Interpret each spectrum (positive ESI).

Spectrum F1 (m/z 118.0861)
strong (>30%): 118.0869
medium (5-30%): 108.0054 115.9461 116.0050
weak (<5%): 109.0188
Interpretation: Ion formula C5H12NO2+; adduct and structure open. RT 2.3 min.

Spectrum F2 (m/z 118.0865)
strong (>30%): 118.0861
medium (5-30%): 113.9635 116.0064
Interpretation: Tentative composition C5H12NO2+. A better scan would help confirm this. RT 2.3 min.

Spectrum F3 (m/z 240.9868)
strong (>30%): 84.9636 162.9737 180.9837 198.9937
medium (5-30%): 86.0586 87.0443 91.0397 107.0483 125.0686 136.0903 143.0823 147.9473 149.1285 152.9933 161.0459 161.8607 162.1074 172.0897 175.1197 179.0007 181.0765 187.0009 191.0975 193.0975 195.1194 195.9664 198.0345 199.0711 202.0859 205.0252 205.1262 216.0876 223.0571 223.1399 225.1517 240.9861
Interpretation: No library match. No formula scored well. Mass differences fit CH3NO to 195.9664. RT 2.3 min.

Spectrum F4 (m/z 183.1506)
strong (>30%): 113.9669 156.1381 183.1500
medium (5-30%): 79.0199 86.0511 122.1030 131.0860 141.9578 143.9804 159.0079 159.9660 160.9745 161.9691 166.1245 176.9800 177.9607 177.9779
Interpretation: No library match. No formula scored well. Mass differences fit NH3 to 166.1245. RT 2.6 min.

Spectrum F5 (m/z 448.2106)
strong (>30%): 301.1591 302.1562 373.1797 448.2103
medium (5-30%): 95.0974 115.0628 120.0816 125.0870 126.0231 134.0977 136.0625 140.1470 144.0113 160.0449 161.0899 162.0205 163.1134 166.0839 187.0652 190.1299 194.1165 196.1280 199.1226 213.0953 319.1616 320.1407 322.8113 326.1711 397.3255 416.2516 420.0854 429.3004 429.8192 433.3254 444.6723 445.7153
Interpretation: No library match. No formula scored well. Mass differences fit C2H5NO2 to 373.1797. Low-mass fragments fit 120.0816 C8H10N+. Commonly read as 120.0816 (phenylalanine immonium), though other structures fit. RT 2.5 min.

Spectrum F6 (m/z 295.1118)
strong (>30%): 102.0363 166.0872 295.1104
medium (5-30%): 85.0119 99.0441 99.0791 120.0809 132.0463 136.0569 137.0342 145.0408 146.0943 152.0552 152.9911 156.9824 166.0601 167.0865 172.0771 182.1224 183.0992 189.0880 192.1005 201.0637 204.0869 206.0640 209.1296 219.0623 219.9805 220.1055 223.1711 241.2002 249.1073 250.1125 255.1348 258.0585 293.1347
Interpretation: Ion formula C14H19N2O3S+; adduct and structure open. A better scan would help confirm this. RT 2.3 min.

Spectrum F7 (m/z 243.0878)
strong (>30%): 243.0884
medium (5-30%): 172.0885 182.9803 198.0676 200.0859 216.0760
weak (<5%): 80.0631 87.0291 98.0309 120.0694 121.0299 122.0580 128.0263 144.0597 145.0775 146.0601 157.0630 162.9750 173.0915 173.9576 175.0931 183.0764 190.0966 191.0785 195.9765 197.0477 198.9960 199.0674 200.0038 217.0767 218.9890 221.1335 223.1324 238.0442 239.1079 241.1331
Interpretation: Ion formula C12H11N4O2+; adduct and structure open. RT 2.3 min.

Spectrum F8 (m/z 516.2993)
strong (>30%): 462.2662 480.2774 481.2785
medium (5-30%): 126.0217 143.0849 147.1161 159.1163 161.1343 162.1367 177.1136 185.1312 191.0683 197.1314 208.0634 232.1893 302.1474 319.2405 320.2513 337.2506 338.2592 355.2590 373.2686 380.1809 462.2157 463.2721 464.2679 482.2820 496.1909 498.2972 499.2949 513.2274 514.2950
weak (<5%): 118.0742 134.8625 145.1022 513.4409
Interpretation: Ion formula C26H46NO7S+; adduct and structure open. A better scan would help confirm this. Confidence 0.98. RT 2.5 min.
Possible structures for C26H45NO7S [M+H]+ (probability): 0.18 taurohyocholic acid, CC(CCC(=O)NCCS(=O)(=O)O)C1CCC2C3C(O)C(O)C4CC(O)CCC4(C)C3CCC12C; 0.09 CC(CCC(=O)NCCS(=O)(=O)O)C1CCC2C3(O)CCC4CC(O)CCC4(C)C3CC(O)C12C; 0.73 something else

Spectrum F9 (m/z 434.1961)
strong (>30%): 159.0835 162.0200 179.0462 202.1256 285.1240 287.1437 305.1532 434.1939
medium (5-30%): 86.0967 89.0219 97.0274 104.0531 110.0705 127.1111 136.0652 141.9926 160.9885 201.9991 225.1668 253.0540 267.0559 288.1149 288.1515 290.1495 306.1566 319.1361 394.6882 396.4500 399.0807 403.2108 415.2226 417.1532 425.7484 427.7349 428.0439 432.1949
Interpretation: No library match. No formula scored well. Mass differences fit C5H7NO3 to 305.1532. Low-mass fragments fit 86.0967 C5H12N+. Commonly read as 86.0967 (leucine or isoleucine immonium), though other structures fit. RT 2.3 min.

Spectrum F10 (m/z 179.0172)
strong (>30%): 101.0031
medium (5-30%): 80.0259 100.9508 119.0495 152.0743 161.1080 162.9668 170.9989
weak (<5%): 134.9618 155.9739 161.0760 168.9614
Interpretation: Tentative composition C4H12NaO2S2+. A better scan would help confirm this. Confidence 0.83. RT 2.5 min.

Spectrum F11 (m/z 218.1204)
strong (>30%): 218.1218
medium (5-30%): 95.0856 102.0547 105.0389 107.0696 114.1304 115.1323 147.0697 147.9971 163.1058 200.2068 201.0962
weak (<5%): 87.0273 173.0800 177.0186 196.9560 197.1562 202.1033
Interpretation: Tentative composition C10H20NO2S+. The call may need more than this one scan. RT 2.4 min.

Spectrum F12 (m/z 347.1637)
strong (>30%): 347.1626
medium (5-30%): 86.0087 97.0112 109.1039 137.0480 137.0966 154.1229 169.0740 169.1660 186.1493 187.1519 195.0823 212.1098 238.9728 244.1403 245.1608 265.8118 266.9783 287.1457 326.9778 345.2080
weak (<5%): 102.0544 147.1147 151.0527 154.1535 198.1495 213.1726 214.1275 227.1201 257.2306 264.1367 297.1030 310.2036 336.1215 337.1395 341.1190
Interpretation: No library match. No formula scored well. Low-mass fragments fit 154.1229 C9H16NO+, 137.0966 C9H13O+. RT 2.6 min.

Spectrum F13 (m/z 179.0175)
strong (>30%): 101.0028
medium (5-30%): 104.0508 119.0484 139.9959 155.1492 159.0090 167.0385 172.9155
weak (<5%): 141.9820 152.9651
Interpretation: Tentative composition C4H12NaO2S2+. A better scan would help confirm this. Confidence 0.80. RT 2.4 min.

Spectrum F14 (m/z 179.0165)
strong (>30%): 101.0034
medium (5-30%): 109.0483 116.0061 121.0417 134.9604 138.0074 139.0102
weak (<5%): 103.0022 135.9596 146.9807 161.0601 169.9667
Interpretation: Tentative composition C4H12NaO2S2+. A better scan would help confirm this. Confidence 0.80. RT 2.5 min.

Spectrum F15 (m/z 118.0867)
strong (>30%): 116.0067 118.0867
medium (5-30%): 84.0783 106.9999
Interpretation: Ion formula C5H12NO2+; adduct and structure open. A better scan would help confirm this. RT 2.5 min.

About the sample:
Species: Mus musculus
Mass spectrometer: maXis
Preparation in this study: Tissue and fecal extracts in solvent, with extraction solvent blanks, pooled QC and dilution series; LC-MS on a maXis QTOF.
Title: CalTech murine model autism study
Tags: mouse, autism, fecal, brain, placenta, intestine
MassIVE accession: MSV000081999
